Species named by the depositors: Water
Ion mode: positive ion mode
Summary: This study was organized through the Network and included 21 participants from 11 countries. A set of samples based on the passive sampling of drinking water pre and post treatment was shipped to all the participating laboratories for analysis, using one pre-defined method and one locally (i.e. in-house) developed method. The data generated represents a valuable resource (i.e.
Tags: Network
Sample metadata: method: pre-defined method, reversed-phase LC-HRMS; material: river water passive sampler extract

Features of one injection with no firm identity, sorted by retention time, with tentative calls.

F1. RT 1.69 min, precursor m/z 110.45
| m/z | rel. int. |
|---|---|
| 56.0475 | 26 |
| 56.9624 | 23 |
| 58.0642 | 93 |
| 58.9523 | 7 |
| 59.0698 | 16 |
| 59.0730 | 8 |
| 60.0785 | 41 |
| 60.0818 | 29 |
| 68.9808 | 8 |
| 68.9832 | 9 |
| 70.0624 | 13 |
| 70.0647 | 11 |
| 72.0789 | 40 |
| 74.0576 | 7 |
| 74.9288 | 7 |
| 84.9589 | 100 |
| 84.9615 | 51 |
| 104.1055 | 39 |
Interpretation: Likely inorganic or metal-containing ion. This scan alone may not settle the call. Estimated probability 0.78.

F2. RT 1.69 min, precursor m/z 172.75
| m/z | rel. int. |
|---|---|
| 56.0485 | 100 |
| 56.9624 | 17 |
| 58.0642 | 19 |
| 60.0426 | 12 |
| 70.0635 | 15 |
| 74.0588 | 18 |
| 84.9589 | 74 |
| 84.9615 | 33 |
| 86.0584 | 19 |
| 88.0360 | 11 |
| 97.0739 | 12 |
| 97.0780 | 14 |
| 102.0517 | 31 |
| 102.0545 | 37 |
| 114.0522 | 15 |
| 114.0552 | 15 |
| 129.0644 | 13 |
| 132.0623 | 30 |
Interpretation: Likely inorganic or metal-containing ion. This scan alone may not settle the call. Estimated probability 0.78.

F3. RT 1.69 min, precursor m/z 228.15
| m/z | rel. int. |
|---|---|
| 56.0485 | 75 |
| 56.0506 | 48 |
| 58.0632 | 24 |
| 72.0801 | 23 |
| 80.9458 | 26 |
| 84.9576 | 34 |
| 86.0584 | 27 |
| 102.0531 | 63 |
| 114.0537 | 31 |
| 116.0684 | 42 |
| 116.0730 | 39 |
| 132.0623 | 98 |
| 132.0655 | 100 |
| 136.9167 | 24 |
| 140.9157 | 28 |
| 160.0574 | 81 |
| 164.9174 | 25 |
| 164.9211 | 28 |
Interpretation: Likely inorganic or metal-containing ion. This scan alone may not settle the call. Estimated probability 0.78.

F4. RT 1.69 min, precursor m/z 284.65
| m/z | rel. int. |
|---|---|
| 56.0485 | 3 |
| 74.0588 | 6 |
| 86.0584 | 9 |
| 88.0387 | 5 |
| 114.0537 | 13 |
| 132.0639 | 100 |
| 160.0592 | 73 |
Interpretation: Likely inorganic or metal-containing ion. This scan alone may not settle the call. Estimated probability 0.78.

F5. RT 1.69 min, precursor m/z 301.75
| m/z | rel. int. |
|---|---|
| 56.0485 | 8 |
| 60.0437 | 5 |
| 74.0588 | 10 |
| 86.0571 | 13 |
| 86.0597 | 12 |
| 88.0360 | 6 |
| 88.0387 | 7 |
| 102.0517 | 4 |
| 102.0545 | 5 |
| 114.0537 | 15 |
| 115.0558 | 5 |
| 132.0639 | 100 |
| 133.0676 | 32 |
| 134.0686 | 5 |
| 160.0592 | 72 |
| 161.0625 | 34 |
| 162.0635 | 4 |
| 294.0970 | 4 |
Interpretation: Likely inorganic or metal-containing ion. This scan alone may not settle the call. Estimated probability 0.78.

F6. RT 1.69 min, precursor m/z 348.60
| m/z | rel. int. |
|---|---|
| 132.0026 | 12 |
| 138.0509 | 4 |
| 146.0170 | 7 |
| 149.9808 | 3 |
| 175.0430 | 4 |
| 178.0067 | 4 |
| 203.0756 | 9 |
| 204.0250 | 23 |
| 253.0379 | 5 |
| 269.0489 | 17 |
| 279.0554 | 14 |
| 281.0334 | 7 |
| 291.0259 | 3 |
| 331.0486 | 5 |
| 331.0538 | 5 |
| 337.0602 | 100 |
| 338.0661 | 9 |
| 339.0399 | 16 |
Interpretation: Likely inorganic or metal-containing ion. This scan alone may not settle the call. Estimated probability 0.78.

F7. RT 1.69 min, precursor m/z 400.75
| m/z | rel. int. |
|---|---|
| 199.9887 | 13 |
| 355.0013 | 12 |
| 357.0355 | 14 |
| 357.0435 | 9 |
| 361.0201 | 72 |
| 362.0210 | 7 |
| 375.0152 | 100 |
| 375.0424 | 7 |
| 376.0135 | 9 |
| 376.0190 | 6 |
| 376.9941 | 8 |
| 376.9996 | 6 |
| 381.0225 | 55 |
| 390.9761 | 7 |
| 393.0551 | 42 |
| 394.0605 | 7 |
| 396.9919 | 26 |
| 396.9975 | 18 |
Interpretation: Likely inorganic or metal-containing ion. This scan alone may not settle the call. Estimated probability 0.78.

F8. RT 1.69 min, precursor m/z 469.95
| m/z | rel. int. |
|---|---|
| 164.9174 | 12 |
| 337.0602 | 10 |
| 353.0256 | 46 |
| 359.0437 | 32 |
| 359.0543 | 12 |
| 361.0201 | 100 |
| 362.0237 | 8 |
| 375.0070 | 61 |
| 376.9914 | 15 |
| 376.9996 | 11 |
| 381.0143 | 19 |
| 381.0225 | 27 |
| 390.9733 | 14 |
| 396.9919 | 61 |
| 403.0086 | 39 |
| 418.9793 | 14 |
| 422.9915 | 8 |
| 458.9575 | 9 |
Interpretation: Likely inorganic or metal-containing ion. This scan alone may not settle the call. Estimated probability 0.78.
